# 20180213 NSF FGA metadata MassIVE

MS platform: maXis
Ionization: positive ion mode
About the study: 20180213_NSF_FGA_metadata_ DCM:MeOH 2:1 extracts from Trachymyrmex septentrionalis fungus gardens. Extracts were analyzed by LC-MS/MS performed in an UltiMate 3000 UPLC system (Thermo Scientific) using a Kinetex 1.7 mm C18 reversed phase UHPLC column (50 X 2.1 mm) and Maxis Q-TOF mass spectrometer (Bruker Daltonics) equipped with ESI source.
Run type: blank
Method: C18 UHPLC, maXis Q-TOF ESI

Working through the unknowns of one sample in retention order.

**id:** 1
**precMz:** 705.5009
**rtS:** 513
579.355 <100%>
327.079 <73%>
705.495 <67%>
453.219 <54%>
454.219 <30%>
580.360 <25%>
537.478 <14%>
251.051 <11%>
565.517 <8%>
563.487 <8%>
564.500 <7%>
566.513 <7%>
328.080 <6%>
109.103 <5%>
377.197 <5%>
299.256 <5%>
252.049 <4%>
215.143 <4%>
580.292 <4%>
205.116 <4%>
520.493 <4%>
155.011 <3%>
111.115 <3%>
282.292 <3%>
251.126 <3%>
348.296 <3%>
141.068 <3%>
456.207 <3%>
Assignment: Best ion formula, uncertain: C45H70O4P+.
Fragment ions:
- 215.143 C15H19O+
- 453.219 C27H34O4P+
- 579.355 C36H52O4P+
- 705.495 precursor

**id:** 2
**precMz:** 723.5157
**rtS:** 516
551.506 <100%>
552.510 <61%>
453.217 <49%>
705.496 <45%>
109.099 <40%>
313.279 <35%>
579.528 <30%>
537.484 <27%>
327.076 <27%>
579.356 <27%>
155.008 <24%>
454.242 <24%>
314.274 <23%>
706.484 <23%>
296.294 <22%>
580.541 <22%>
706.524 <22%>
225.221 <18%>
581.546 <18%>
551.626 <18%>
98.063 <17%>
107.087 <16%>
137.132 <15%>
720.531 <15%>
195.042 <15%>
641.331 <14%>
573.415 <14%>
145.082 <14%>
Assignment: Best ion formula, uncertain: C38H76O10P+.

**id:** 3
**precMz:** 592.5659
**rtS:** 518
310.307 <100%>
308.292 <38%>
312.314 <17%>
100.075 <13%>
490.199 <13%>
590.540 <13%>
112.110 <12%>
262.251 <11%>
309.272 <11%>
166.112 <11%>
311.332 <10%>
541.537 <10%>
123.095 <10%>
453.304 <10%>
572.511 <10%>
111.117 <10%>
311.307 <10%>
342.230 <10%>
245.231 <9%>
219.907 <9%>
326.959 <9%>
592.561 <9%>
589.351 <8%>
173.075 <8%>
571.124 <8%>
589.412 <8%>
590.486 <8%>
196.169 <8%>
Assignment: Best ion formula, uncertain: C38H74NO3+.
Fragment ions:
- 100.075 C5H10NO+
- 111.117 C8H15+
- 196.169 C12H22NO+
- 262.251 C18H32N+
- 308.292 C20H38NO+
- 310.307 C20H40NO+
- 311.332 C21H43O+
- 592.561 precursor
Ranked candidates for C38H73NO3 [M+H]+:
- 0.10 2-(octadecanoylamino)ethyl (Z)-octadec-9-enoate, CCCCCCCCC=CCCCCCCCC(=O)OCCNC(=O)CCCCCCCCCCCCCCCCC
- 0.90 none of these
